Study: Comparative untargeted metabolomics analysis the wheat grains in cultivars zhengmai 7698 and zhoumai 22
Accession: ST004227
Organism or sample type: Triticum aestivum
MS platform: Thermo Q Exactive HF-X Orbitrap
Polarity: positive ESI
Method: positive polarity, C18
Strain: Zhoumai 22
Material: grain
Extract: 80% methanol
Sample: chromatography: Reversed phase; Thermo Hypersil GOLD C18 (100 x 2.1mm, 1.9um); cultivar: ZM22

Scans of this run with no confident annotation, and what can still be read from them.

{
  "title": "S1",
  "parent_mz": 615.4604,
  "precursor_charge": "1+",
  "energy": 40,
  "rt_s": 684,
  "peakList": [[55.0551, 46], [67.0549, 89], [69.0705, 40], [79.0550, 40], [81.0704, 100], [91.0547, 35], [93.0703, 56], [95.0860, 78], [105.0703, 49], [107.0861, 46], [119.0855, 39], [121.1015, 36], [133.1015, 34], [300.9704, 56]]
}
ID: Low-mass fragments fit 133.1015 C10H13+, 121.1015 C9H13+, 119.0855 C9H11+, 107.0861 C8H11+, 105.0703 C8H9+, 95.0860 C7H11+, 93.0703 C7H9+, 91.0547 C7H7+, 81.0704 C6H9+, 79.0550 C6H7+, 69.0705 C5H9+, 67.0549 C5H7+. Possible markers: 91.0547 (benzyl or tropylium). Tentative formulas, best first: C38H63O6+, score 0.26. The spectrum may be mixed.

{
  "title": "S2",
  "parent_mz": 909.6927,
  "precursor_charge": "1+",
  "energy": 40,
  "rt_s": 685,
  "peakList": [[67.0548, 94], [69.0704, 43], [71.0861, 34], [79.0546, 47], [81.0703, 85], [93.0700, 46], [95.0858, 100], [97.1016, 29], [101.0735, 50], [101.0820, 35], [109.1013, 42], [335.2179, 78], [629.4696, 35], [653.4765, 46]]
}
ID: Low-mass fragments fit 109.1013 C8H13+, 101.0820 C3H9N4+, 97.1016 C7H13+, 95.0858 C7H11+, 93.0700 C7H9+, 81.0703 C6H9+, 79.0546 C6H7+, 71.0861 C5H11+, 69.0704 C5H9+, 67.0548 C5H7+.

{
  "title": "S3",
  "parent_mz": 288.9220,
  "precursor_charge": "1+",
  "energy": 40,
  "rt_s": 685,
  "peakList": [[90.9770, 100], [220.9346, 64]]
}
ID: Reads as inorganic or metal-containing ion.

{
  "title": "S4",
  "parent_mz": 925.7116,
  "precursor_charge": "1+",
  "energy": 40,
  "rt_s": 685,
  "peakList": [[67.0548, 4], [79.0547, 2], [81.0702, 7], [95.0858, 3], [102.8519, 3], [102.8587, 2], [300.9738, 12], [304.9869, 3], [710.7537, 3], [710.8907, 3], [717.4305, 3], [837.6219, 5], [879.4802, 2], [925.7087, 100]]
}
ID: Low-mass fragments fit 95.0858 C7H11+, 81.0702 C6H9+, 79.0547 C6H7+, 67.0548 C5H7+.

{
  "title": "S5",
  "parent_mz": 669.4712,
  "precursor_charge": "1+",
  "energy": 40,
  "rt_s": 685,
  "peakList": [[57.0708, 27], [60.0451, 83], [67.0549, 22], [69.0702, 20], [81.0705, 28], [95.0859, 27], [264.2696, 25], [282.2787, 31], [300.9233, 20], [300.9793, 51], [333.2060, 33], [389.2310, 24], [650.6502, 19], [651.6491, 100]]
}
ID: Tentative composition C39H66NaO7+. This spectrum alone may not be enough to confirm it. The spectrum may be mixed.

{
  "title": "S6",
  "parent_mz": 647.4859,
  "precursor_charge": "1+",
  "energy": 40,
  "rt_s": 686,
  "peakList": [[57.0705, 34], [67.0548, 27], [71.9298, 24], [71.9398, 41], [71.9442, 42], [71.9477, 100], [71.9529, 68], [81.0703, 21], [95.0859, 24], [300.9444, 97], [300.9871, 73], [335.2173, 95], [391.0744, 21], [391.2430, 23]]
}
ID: Low-mass fragments fit 95.0859 C7H11+, 81.0703 C6H9+, 67.0548 C5H7+, 57.0705 C4H9+. The spectrum may be mixed.

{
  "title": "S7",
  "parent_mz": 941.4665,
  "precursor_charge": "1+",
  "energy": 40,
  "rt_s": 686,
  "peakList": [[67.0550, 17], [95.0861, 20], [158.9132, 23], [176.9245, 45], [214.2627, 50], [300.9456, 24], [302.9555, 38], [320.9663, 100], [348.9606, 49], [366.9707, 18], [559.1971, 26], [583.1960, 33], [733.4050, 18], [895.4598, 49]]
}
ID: Low-mass fragments fit 95.0861 C7H11+.

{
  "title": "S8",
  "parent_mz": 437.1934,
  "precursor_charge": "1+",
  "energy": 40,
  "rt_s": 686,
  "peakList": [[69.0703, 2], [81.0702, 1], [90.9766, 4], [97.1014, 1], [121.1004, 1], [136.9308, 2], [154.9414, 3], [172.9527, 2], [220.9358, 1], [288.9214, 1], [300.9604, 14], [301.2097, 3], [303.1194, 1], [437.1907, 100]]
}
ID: Low-mass fragments fit 97.1014 C7H13+, 81.0702 C6H9+, 69.0703 C5H9+. The spectrum may be mixed.
